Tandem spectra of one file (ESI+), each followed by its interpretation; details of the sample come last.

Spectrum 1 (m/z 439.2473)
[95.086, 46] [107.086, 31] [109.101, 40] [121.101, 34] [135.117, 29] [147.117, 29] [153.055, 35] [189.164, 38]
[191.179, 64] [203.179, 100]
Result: Ion formula C27H35O5+; adduct and structure open. A better scan would help confirm this. Estimated probability 0.96. RT 363 s.
Peaks:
m/z 95.086 C7H11+
m/z 107.086 C8H11+
m/z 109.101 C8H13+
m/z 135.117 C10H15+
m/z 147.117 C11H15+
m/z 153.055 C8H9O3+
m/z 189.164 C14H21+
m/z 191.179 C14H23+
m/z 203.179 C15H23+

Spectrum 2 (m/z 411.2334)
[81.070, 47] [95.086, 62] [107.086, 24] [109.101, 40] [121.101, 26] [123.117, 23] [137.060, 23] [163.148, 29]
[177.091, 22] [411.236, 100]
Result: Low-mass fragments fit 163.148 C12H19+, 137.060 C8H9O2+, 123.117 C9H15+, 109.101 C8H13+, 107.086 C8H11+, 95.086 C7H11+, 81.070 C6H9+. RT 364 s.

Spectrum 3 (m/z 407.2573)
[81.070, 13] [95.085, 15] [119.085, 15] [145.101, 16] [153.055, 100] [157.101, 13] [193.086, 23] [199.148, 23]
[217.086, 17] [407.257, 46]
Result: Best ion formula, uncertain: C27H35O3+. Estimated probability 0.78. RT 365 s.
Peaks:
m/z 81.070 C6H9+
m/z 95.085 C7H11+
m/z 119.085 C9H11+
m/z 145.101 C11H13+
m/z 153.055 C8H9O3+
m/z 157.101 C12H13+
m/z 193.086 C11H13O3+
m/z 199.148 C15H19+
m/z 217.086 C13H13O3+
m/z 407.257 precursor

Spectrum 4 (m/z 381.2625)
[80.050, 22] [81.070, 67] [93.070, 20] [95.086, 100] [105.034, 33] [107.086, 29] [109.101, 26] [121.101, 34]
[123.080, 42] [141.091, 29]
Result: Best ion formula, uncertain: C22H37O5+. Another ion of the same compound would help confirm this. Estimated probability 0.87. RT 366 s.
Peaks:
m/z 81.070 C6H9+
m/z 93.070 C7H9+
m/z 95.086 C7H11+
m/z 105.034 C7H5O+
m/z 107.086 C8H11+
m/z 109.101 C8H13+
m/z 123.080 C8H11O+
m/z 141.091 C8H13O2+

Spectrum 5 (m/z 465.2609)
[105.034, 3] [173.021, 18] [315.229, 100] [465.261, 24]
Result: Best ion formula, uncertain: C27H38NaO5+. Class: Prenol lipids. Estimated probability 0.76. RT 368 s.
Peaks:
m/z 173.021 C8H6NaO3+
m/z 315.229 C19H32NaO2+
m/z 465.261 precursor

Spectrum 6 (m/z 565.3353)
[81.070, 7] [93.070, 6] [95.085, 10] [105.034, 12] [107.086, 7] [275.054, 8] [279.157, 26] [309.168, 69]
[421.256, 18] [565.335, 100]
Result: Low-mass fragments fit 107.086 C8H11+, 95.085 C7H11+, 93.070 C7H9+, 81.070 C6H9+. RT 368 s.

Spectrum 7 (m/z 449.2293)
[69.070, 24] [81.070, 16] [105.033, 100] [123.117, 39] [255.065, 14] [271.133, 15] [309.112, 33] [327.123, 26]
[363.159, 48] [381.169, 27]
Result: Low-mass fragments fit 123.117 C9H15+, 81.070 C6H9+, 69.070 C5H9+. Candidate ion formulas, none certain: C26H34NaO5+, score 0.08. RT 368 s.

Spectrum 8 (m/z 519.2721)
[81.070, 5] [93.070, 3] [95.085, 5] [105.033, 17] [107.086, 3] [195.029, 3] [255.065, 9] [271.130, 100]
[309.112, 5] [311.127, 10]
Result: Best ion formula, uncertain: C30H40NaO6+. Estimated probability 0.87. RT 369 s.
Peaks:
m/z 81.070 C6H9+
m/z 95.085 C7H11+
m/z 105.033 C7H5O+
m/z 255.065 C15H11O4+
m/z 271.130 C15H20NaO3+
m/z 309.112 C19H17O4+
m/z 311.127 C19H19O4+

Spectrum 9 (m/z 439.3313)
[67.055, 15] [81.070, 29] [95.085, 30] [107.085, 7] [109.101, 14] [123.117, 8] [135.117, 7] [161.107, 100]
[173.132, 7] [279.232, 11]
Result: Best ion formula, uncertain: C28H43N2O2+. Estimated probability 0.50. RT 369 s.
Peaks:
m/z 67.055 C5H7+
m/z 81.070 C6H9+
m/z 95.085 C7H11+
m/z 107.085 C8H11+
m/z 109.101 C8H13+
m/z 123.117 C9H15+
m/z 135.117 C10H15+
m/z 161.107 C10H13N2+
m/z 173.132 C13H17+
m/z 279.232 C18H31O2+

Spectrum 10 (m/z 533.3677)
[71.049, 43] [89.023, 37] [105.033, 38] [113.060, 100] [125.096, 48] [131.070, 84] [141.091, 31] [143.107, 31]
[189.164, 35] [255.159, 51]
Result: Candidate ion formulas, none certain: C28H53O9+, score 0.75. Top candidate: [M+H]+ of C28H52O9. Under C28H53O9+: main product ions: 255.159 C14H23O4+, 189.164 C14H21+, 143.107 C8H15O2+, 141.091 C8H13O2+, 131.070 C6H11O3+, 125.096 C8H13O+, 113.060 C6H9O2+, 105.033 C7H5O+, 89.023 C3H5O3+, 71.049 C4H7O+. RT 371 s.

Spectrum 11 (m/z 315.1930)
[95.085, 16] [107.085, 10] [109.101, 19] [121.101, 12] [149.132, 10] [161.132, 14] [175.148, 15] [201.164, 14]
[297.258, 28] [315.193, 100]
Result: Ion formula C18H28NaO3+; adduct and structure open. Another ion of the same compound would help confirm this. Estimated probability 0.98. RT 371 s.
Peaks:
m/z 95.085 C7H11+
m/z 107.085 C8H11+
m/z 109.101 C8H13+
m/z 149.132 C11H17+
m/z 161.132 C12H17+
m/z 175.148 C13H19+
m/z 201.164 C15H21+
m/z 315.193 precursor

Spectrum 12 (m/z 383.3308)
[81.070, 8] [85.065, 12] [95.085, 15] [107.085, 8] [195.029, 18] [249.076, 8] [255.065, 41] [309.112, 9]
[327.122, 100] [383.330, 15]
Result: Best ion formula, uncertain: C27H43O+. Much of the strong signal is not assigned to this ion. RT 371 s.

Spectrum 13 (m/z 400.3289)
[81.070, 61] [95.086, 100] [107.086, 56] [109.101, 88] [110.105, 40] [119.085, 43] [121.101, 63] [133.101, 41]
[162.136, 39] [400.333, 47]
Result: Ion formula C27H43O2+; adduct and structure open. What was isolated is the M+1 isotope of that ion. Estimated probability 0.96. RT 373 s.

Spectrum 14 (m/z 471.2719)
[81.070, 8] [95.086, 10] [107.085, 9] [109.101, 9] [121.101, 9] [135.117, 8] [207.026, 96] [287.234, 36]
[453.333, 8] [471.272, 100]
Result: Ion C26H40NaO6+, likely [M+Na]+ of C26H40O6; structure open. Estimated probability 0.81. RT 376 s.
Peaks:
m/z 81.070 C6H9+
m/z 95.086 C7H11+
m/z 107.085 C8H11+
m/z 109.101 C8H13+
m/z 135.117 C10H15+
m/z 207.026 C8H8NaO5+
m/z 287.234 C18H32NaO+
m/z 471.272 precursor

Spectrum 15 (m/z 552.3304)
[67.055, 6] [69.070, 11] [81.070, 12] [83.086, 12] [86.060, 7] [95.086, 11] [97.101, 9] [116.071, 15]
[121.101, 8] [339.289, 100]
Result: Ion C26H51NO9P+, likely [M+H]+ of C26H50NO9P; structure open. Class: Glycerophospholipids. Estimated probability 0.92. RT 376 s.
Candidates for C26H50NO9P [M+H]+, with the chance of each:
CCCCCCCCC=CCCCCCCCC(=O)OCC(COCC)OP(=O)(O)OCC(N)C(=O)O 0.06
CCCCCCCCC=CCCCCCCCC(=O)OCC(O)COP(=O)(O)OCC(N)C(=O)OCC (in silico) 0.04
none of these 0.90
Peaks:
m/z 67.055 C5H7+
m/z 69.070 C5H9+
m/z 81.070 C6H9+
m/z 83.086 C6H11+
m/z 86.060 C4H8NO+
m/z 95.086 C7H11+
m/z 97.101 C7H13+
m/z 116.071 C5H10NO2+
m/z 339.289 C21H39O3+

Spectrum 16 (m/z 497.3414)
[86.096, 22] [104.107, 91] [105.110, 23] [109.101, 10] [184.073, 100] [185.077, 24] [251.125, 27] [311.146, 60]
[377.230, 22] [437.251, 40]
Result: Best ion formula, uncertain: C24H51NO7P+. What was isolated is the M+1 isotope of that ion. Estimated probability 0.85. RT 377 s.

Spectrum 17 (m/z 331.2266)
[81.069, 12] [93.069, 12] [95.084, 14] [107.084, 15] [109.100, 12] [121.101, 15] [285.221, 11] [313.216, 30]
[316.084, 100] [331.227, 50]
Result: Ion formula C21H31O3+; adduct and structure open. RT 377 s.

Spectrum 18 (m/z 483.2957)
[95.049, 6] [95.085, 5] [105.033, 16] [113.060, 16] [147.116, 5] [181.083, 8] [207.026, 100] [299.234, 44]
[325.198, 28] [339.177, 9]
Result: Low-mass fragments fit 147.116 C11H15+, 113.060 C6H9O2+, 95.085 C7H11+, 95.049 C6H7O+. RT 378 s.

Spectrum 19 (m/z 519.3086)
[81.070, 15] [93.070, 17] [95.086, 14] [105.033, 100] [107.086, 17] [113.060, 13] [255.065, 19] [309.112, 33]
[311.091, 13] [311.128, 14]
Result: Ion C33H43O5+, likely [M+H]+ of C33H42O5; structure open. Estimated probability 0.79. RT 379 s.
Peaks:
m/z 81.070 C6H9+
m/z 93.070 C7H9+
m/z 95.086 C7H11+
m/z 105.033 C7H5O+
m/z 107.086 C8H11+
m/z 113.060 C6H9O2+
m/z 255.065 C15H11O4+
m/z 309.112 C19H17O4+
m/z 311.091 C18H15O5+
m/z 311.128 C19H19O4+

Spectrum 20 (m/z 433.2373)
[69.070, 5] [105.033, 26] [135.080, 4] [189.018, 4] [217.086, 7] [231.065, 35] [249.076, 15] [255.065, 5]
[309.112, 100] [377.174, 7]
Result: Ion C28H33O4+, likely [M+H]+ of C28H32O4; structure open. Class: Benzene and substituted derivatives. Estimated probability 0.88. RT 381 s.
Candidates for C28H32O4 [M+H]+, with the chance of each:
C=C(C)C(CC=C(C)C)Cc1c(O)c2c(c(C(=O)c3ccccc3)c1O)OC(C)(C)C=C2 (in silico) 0.04
CC(C)=CCCC(C)=CCc1c(O)c2c(c(C(=O)c3ccccc3)c1O)OC(C)(C)C=C2 (in silico) 0.04
CC(C)=CCCC(C)=CCc1c(O)c(C(=O)c2ccccc2)c(O)c2c1OC(C)(C)C=C2 (in silico) 0.03
none of these 0.89
Peaks:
m/z 69.070 C5H9+
m/z 105.033 C7H5O+
m/z 217.086 C13H13O3+
m/z 231.065 C13H11O4+
m/z 255.065 C15H11O4+
m/z 309.112 C19H17O4+
m/z 377.174 C24H25O4+

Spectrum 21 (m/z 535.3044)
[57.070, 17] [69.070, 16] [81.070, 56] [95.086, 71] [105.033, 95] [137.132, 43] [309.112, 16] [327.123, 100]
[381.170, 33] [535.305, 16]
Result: Best ion formula, uncertain: C33H43O6+. Estimated probability 0.70. RT 383 s.
Peaks:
m/z 57.070 C4H9+
m/z 69.070 C5H9+
m/z 81.070 C6H9+
m/z 95.086 C7H11+
m/z 105.033 C7H5O+
m/z 137.132 C10H17+
m/z 309.112 C19H17O4+
m/z 327.123 C19H19O5+
m/z 381.170 C23H25O5+
m/z 535.305 precursor

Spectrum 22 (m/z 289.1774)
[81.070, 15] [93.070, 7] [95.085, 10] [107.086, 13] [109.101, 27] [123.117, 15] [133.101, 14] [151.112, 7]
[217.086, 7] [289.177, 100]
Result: Low-mass fragments fit 151.112 C10H15O+, 133.101 C10H13+, 123.117 C9H15+, 109.101 C8H13+, 107.086 C8H11+, 95.085 C7H11+, 93.070 C7H9+, 81.070 C6H9+. RT 384 s.

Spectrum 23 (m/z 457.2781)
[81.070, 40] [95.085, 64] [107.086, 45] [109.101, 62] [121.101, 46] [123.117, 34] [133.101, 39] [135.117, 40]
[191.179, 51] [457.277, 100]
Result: Low-mass fragments fit 135.117 C10H15+, 133.101 C10H13+, 123.117 C9H15+, 109.101 C8H13+, 107.086 C8H11+, 95.085 C7H11+, 81.070 C6H9+. Candidate ion formulas, none certain: C24H41O8+, score 0.17. RT 385 s.

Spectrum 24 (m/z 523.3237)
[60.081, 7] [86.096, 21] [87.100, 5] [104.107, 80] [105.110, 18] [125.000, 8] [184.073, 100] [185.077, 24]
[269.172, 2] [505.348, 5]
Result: Low-mass fragments fit 104.107 C5H14NO+, 86.096 C5H12N+, 60.081 C3H10N+. Possible markers: 104.107 (choline). RT 385 s.

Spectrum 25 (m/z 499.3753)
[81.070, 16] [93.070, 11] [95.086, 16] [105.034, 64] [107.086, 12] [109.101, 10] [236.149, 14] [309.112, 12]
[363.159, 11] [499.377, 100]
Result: Low-mass fragments fit 109.101 C8H13+, 107.086 C8H11+, 95.086 C7H11+, 93.070 C7H9+, 81.070 C6H9+. Candidate ion formulas, none certain: C30H52NaO4+, score 0.09. RT 387 s.

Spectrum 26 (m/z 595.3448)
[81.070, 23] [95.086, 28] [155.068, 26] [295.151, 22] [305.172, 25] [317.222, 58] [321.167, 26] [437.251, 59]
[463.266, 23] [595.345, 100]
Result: Low-mass fragments fit 95.086 C7H11+, 81.070 C6H9+. RT 390 s.

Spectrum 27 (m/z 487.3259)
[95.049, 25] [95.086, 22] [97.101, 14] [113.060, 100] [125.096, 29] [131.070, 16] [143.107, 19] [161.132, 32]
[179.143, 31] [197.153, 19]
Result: Best ion formula, uncertain: C26H47O8+. Estimated probability 0.53. RT 390 s.
Peaks:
m/z 95.049 C6H7O+
m/z 95.086 C7H11+
m/z 97.101 C7H13+
m/z 113.060 C6H9O2+
m/z 125.096 C8H13O+
m/z 131.070 C6H11O3+
m/z 143.107 C8H15O2+
m/z 161.132 C12H17+
m/z 179.143 C12H19O+
m/z 197.153 C12H21O2+

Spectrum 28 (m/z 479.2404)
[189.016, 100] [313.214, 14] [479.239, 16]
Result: Ion C27H36NaO6+, likely [M+Na]+ of C27H36O6; structure open. Estimated probability 0.73. RT 391 s.
Peaks:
m/z 189.016 C8H6NaO4+
m/z 313.214 C19H30NaO2+
m/z 479.239 precursor

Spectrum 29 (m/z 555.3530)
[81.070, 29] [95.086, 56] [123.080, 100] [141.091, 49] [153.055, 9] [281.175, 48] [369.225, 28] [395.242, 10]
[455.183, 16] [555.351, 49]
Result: Best ion formula, uncertain: C30H51O9+. Estimated probability 0.63. RT 392 s.
Candidates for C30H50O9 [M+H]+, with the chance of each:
CCC(O)C(C)C1OC1CC(C)(O)C=CC=C(C)C1OC(=O)CC(O)CCC(C)(O)C(OC(C)=O)CCC1C 0.10
CCC(O)C(C)(O)C1OC1CC(C)C=CC=C(C)C1OC(=O)CC(O)CCC(C)(O)C(OC(C)=O)CCC1C 0.09
CCC(O)C(C)C(O)C(O)CC(C)C=CC=C(C)C1OC(=O)CC(O)CCC(C)(O)C(OC(C)=O)C=CC1C 0.08
none of these 0.73
Peaks:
m/z 81.070 C6H9+
m/z 95.086 C7H11+
m/z 123.080 C8H11O+
m/z 141.091 C8H13O2+
m/z 153.055 C8H9O3+
m/z 281.175 C16H25O4+
m/z 395.242 C22H35O6+
m/z 555.351 precursor

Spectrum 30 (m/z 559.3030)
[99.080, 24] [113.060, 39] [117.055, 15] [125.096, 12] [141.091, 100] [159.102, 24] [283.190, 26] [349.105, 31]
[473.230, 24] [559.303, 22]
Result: Candidate ion formulas, none certain: C28H48O9P+, score 0.74; C33H44NaO6+, score 0.17. Under C28H48O9P+: main product ions: 473.230 C23H38O8P+, 349.105 C14H22O8P+, 283.190 C16H27O4+, 159.102 C8H15O3+, 141.091 C8H13O2+, 125.096 C8H13O+, 117.055 C5H9O3+, 113.060 C6H9O2+, 99.080 C6H11O+. RT 392 s.

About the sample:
Source given for the study: environmental samples
Acquired on: Q Exactive
Preparation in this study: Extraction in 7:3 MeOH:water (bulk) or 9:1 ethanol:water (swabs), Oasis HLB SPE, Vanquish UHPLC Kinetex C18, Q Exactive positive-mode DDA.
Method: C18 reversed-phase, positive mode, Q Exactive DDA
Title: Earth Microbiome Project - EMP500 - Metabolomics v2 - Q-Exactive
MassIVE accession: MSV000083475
